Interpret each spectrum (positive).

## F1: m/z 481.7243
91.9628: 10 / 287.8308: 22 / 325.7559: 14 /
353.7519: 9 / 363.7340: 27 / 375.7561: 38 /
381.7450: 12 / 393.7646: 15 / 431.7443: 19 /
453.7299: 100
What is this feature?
Reads as inorganic or metal-containing ion. Retention 510 s.

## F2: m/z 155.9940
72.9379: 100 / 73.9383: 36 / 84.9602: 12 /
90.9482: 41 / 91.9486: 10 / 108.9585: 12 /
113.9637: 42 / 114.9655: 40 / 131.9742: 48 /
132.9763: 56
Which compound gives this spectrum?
Reads as inorganic or metal-containing ion. Retention 510 s.

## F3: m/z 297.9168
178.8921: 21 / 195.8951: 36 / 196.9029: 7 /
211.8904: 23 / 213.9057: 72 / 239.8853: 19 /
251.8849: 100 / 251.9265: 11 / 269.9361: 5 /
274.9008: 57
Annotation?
Reads as inorganic or metal-containing ion. Retention 512 s.

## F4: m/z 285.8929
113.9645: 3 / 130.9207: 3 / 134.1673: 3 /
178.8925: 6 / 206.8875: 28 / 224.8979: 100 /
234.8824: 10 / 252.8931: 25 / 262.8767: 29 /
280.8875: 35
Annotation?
Reads as inorganic or metal-containing ion. Retention 512 s.

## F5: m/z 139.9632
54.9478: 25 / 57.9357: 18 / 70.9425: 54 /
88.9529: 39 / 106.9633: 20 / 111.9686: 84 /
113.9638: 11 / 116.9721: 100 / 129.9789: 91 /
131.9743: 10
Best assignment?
Reads as inorganic or metal-containing ion. Retention 511 s.

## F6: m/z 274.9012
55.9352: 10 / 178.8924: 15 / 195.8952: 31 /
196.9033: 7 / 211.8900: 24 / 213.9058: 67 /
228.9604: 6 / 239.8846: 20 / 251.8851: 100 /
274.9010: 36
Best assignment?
Reads as inorganic or metal-containing ion. Retention 510 s.

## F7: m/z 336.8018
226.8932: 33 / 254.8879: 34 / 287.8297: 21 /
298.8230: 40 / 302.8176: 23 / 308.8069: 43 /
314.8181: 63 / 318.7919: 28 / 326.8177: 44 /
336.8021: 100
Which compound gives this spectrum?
Reads as inorganic or metal-containing ion. Retention 512 s.

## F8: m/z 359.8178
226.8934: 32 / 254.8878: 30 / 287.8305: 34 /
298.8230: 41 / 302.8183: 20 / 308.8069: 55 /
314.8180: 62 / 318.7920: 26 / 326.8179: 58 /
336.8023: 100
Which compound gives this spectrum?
Reads as inorganic or metal-containing ion. Retention 510 s.

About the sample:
Organism: Solanum tuberosum
Mass spectrometer: Orbitrap
Extract: methanol with 1% acetic acid
Material: tuber skin (periderm)
Accession: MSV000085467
